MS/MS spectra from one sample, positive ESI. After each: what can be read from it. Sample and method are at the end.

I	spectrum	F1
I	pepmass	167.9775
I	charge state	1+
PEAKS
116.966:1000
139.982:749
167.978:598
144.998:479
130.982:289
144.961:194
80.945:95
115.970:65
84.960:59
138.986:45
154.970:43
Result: Reads as inorganic or metal-containing ion. Estimated probability 0.80. RT = 0.1 min

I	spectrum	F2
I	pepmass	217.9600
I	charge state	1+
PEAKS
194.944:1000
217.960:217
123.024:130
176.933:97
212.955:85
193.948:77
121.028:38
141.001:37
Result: Reads as inorganic or metal-containing ion. Estimated probability 0.80. RT = 1.1 min

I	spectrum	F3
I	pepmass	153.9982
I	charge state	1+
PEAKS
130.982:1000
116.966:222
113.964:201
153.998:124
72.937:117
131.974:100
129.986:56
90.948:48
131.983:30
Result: Reads as inorganic or metal-containing ion. Estimated probability 0.80. RT = 1.6 min

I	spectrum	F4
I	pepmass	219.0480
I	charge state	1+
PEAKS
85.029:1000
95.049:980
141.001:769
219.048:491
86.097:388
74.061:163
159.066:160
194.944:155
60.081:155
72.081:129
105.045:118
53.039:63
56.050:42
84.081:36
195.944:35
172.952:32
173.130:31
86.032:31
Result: Precursor loses C6H6 to 141.001. RT = 0.4 min

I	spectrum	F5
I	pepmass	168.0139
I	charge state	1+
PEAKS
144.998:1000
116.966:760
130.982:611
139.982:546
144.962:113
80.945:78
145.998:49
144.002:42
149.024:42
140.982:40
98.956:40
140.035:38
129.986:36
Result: Reads as inorganic or metal-containing ion. Estimated probability 0.80. RT = 0.8 min

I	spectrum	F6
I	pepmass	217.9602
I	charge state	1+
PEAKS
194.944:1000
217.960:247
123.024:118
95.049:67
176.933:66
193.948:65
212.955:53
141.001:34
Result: Reads as inorganic or metal-containing ion. Estimated probability 0.80. RT = 0.0 min

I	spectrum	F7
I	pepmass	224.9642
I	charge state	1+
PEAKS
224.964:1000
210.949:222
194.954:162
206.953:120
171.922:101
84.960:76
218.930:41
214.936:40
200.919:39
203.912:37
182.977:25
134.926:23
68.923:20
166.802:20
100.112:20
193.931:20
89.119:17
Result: Reads as inorganic or metal-containing ion. Estimated probability 0.65. RT = 0.3 min

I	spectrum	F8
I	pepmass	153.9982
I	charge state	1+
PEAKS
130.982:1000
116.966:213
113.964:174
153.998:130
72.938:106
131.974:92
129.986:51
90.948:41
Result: Reads as inorganic or metal-containing ion. Estimated probability 0.80. RT = 1.1 min

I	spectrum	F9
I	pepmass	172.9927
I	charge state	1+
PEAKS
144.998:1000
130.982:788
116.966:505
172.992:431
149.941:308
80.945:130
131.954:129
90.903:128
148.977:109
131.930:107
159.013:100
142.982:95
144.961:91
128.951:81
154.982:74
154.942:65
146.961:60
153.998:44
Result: Reads as inorganic or metal-containing ion. Estimated probability 0.80. RT = 0.4 min

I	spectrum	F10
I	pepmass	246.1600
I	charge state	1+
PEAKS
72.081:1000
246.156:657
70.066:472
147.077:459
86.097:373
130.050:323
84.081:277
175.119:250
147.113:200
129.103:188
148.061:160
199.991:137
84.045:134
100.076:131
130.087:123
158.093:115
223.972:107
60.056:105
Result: Unknown. RT = 0.2 min

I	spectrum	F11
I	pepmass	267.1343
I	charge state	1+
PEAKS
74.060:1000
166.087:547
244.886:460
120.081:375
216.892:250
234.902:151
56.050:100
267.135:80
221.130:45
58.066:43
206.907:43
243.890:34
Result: [M+H]+ of C13H18N2O4; probably H-Thr-Phe-OH, CC(O)C(N)C(=O)NC(Cc1ccccc1)C(=O)O or a near isomer. Class: Carboxylic acids and derivatives. Estimated probability 0.89. RT = 0.9 min.
Possible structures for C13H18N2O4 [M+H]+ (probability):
H-Thr-Phe-OH, CC(O)C(N)C(=O)NC(Cc1ccccc1)C(=O)O 89%
none of these 11%
Peak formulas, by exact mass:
267.135 C13H19N2O4+ precursor
166.087 C9H12NO2+ (loss of C4H7NO2)
120.081 C8H10N+ (loss of C5H9NO4)
74.060 C3H8NO+ (loss of C10H11NO3)
58.066 C3H8N+
56.050 C3H6N+

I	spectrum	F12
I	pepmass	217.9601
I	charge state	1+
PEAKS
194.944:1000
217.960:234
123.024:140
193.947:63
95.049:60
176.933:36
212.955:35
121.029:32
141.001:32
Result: Reads as inorganic or metal-containing ion. A better scan would help confirm this. Estimated probability 0.78. RT = 1.6 min

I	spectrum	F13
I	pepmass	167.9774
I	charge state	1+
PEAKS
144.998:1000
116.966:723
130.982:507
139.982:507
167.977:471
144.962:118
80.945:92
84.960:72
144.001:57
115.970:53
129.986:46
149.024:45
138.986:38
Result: Reads as inorganic or metal-containing ion. Estimated probability 0.80. RT = 1.1 min

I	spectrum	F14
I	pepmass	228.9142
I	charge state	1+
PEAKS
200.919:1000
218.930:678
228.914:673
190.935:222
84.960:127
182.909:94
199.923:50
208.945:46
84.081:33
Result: Reads as inorganic or metal-containing ion. Estimated probability 0.80. RT = 0.2 min

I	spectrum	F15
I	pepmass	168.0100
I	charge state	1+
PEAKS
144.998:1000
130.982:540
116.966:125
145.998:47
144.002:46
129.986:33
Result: Reads as inorganic or metal-containing ion. Estimated probability 0.80. RT = 0.3 min

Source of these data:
MS platform: Q Exactive
Study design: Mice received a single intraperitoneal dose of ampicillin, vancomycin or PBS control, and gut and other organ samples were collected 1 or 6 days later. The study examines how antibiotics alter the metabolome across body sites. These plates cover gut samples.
Run type: blank
Method: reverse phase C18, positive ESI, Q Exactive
Project: ABX 3D Mouse Plates 1-16
